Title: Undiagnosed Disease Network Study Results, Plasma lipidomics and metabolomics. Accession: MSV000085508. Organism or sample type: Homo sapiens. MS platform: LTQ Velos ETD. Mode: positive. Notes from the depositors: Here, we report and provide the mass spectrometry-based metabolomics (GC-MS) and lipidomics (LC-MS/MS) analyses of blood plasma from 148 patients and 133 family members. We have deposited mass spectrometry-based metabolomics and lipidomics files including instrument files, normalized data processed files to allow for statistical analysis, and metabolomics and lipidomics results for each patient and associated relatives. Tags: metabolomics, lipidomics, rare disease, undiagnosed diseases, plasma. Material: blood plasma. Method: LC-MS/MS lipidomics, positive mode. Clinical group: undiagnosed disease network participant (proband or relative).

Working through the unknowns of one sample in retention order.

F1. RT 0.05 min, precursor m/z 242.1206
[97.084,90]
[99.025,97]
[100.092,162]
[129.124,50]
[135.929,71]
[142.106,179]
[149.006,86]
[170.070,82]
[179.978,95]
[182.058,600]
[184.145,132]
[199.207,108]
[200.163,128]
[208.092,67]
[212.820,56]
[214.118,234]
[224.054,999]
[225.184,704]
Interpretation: Ion formula probably C12H20NO2S+. A better scan would help confirm this. Much of the strong signal is not assigned to this ion.

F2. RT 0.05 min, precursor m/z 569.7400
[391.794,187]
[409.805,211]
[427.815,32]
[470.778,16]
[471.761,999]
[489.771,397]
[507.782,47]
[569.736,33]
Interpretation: Likely inorganic or metal-containing ion. Estimated probability 0.80.

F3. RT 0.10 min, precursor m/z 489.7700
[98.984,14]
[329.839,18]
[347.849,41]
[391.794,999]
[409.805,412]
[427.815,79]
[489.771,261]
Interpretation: Likely inorganic or metal-containing ion. Estimated probability 0.80.

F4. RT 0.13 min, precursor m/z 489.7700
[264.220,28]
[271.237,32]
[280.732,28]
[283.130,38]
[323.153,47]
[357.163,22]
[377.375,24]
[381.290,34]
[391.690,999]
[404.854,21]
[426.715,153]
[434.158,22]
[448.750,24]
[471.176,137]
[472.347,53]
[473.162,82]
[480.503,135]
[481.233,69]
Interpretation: Likely inorganic or metal-containing ion. A better scan would help confirm this. Estimated probability 0.78.

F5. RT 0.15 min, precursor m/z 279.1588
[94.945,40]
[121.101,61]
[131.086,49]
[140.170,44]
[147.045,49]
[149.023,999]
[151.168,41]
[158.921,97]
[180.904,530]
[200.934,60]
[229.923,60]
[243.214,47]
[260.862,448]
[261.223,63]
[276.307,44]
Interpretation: Ion C16H23O4+, likely [M+H]+ of C16H22O4; structure open. Class: Benzene and substituted derivatives. A better scan would help confirm this. Estimated probability 0.84.
Annotated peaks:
149.023: C8H5O3+
131.086: C10H11+
121.101: C9H13+
Chance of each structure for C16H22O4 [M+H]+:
Dibutyl phthalate, CCCCOC(=O)c1ccccc1C(=O)OCCCC 0.30
Diisobutyl phthalate, CC(C)COC(=O)c1ccccc1C(=O)OCC(C)C 0.07
MEHP, CCCCC(CC)COC(=O)c1ccccc1C(=O)O 0.04
Octyl hydrogen phthalate, CCCCCCCCOC(=O)c1ccccc1C(=O)O 0.04
other 0.55

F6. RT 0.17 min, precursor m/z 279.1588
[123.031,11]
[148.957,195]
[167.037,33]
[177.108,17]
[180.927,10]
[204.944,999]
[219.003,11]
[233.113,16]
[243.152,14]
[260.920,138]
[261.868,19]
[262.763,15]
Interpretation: Ion formula probably C16H23O4+. A better scan would help confirm this. Much of the strong signal is not assigned to this ion.

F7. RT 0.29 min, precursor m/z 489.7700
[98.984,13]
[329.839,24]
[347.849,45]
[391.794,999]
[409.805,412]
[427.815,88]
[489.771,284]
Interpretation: Likely inorganic or metal-containing ion. Estimated probability 0.80.

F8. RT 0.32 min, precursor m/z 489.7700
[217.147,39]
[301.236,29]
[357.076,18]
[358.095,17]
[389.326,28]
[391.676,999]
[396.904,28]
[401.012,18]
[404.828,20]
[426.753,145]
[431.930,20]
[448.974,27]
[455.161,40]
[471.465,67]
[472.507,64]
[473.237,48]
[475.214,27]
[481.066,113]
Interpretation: Likely inorganic or metal-containing ion. A better scan would help confirm this. Estimated probability 0.78.

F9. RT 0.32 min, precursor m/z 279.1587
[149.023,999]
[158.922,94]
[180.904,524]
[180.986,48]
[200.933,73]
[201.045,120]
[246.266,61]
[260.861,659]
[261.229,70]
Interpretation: The ion is C16H23O4+. A better scan would help confirm this.

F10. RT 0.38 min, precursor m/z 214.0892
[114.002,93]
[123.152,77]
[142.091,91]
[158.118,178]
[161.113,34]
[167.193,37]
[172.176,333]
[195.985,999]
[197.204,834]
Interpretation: Ion formula probably C10H16NO2S+. A better scan would help confirm this. Much of the strong signal is not assigned to this ion.

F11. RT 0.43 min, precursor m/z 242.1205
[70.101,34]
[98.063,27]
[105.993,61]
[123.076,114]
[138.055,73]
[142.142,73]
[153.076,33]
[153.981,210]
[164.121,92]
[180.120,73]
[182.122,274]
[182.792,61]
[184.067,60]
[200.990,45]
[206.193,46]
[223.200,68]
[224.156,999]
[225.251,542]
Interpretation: Ion formula probably C12H20NO2S+. A better scan would help confirm this. Much of the strong signal is not assigned to this ion.

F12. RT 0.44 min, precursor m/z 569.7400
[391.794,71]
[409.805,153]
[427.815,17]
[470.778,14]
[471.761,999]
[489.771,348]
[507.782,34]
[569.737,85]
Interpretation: Likely inorganic or metal-containing ion. Estimated probability 0.80.

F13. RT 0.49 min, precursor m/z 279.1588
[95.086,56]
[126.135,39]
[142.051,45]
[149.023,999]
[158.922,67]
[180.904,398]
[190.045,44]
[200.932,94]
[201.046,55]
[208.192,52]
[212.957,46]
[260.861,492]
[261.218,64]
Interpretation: Ion C16H23O4+, likely [M+H]+ of C16H22O4; structure open. Class: Benzene and substituted derivatives. A better scan would help confirm this. Estimated probability 0.90.
Annotated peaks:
149.023: C8H5O3+
95.086: C7H11+
Chance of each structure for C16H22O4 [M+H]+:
Dibutyl phthalate, CCCCOC(=O)c1ccccc1C(=O)OCCCC 0.29
Diisobutyl phthalate, CC(C)COC(=O)c1ccccc1C(=O)OCC(C)C 0.09
MEHP, CCCCC(CC)COC(=O)c1ccccc1C(=O)O 0.06
Octyl hydrogen phthalate, CCCCCCCCOC(=O)c1ccccc1C(=O)O 0.04
other 0.52

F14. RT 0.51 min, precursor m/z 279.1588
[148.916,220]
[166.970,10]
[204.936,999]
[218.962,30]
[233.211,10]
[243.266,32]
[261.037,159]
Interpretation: Ion formula probably C16H23O4+. A better scan would help confirm this. Much of the strong signal is not assigned to this ion.

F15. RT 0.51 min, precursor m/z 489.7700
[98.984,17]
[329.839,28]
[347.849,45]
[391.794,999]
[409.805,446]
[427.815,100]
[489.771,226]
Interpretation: Likely inorganic or metal-containing ion. Estimated probability 0.80.

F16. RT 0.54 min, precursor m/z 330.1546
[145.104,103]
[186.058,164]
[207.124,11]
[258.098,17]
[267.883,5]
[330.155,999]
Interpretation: Formula candidates: C16H28NO2S2+ (score 0.76, explains 83%). The first would be C16H27NO2S2 as [M+H]+. Under C16H28NO2S2+: main product ions: 258.098 C12H20NOS2+, 207.124 C10H23S2+, 186.058 C8H12NO2S+, 145.104 C8H17S+.

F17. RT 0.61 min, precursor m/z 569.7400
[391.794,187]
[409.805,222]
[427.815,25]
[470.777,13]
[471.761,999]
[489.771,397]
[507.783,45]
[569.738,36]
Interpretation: Likely inorganic or metal-containing ion. Estimated probability 0.80.

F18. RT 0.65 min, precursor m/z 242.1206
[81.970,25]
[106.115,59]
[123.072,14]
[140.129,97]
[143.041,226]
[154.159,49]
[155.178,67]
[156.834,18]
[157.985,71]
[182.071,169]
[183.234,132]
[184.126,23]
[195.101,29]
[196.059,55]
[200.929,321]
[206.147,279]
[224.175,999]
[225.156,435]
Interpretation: Ion formula probably C12H20NO2S+. A better scan would help confirm this. Much of the strong signal is not assigned to this ion.

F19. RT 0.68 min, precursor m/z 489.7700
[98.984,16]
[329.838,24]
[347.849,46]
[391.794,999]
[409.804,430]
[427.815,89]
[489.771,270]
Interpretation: Likely inorganic or metal-containing ion. Estimated probability 0.80.

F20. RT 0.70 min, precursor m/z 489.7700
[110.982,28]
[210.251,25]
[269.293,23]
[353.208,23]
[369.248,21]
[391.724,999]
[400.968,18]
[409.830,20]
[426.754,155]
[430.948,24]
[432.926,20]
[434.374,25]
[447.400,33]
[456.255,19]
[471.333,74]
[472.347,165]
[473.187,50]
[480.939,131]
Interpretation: Likely inorganic or metal-containing ion. A better scan would help confirm this. Estimated probability 0.78.

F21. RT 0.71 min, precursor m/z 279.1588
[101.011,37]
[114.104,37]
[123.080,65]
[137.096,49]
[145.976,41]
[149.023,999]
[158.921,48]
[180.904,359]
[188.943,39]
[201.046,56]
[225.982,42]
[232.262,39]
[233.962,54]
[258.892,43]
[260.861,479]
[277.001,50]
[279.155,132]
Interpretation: Ion C16H23O4+, likely [M+H]+ of C16H22O4; structure open. Estimated probability 0.84.
Annotated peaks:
149.023: C8H5O3+
137.096: C9H13O+
123.080: C8H11O+
Chance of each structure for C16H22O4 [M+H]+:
Dibutyl phthalate, CCCCOC(=O)c1ccccc1C(=O)OCCCC 0.30
MEHP, CCCCC(CC)COC(=O)c1ccccc1C(=O)O 0.11
Diisobutyl phthalate, CC(C)COC(=O)c1ccccc1C(=O)OCC(C)C 0.10
Octyl hydrogen phthalate, CCCCCCCCOC(=O)c1ccccc1C(=O)O 0.06
other 0.43

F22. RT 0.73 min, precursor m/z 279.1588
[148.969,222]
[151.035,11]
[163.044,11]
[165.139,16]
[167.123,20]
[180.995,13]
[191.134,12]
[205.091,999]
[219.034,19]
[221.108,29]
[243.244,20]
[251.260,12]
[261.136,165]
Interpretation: Ion formula probably C16H23O4+. A better scan would help confirm this. Much of the strong signal is not assigned to this ion.

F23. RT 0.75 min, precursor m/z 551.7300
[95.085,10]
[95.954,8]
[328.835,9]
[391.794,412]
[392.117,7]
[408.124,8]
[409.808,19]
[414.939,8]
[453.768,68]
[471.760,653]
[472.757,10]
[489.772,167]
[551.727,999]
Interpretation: Likely inorganic or metal-containing ion. Estimated probability 0.80.

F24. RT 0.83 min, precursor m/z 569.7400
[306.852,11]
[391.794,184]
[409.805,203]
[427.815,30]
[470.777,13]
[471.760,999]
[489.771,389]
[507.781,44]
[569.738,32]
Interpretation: Likely inorganic or metal-containing ion. Estimated probability 0.80.

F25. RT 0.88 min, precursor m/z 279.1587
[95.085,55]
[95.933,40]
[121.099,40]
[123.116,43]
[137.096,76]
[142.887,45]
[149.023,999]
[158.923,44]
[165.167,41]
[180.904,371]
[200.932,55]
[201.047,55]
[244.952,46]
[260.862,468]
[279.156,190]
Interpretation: Ion C16H23O4+, likely [M+H]+ of C16H22O4; structure open. Class: Benzene and substituted derivatives. Estimated probability 0.84.
Annotated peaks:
279.156: precursor
149.023: C8H5O3+
137.096: C9H13O+
123.116: C9H15+
95.085: C7H11+
Chance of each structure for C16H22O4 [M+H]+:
Dibutyl phthalate, CCCCOC(=O)c1ccccc1C(=O)OCCCC 0.30
MEHP, CCCCC(CC)COC(=O)c1ccccc1C(=O)O 0.11
Diisobutyl phthalate, CC(C)COC(=O)c1ccccc1C(=O)OCC(C)C 0.10
Octyl hydrogen phthalate, CCCCCCCCOC(=O)c1ccccc1C(=O)O 0.06
other 0.43
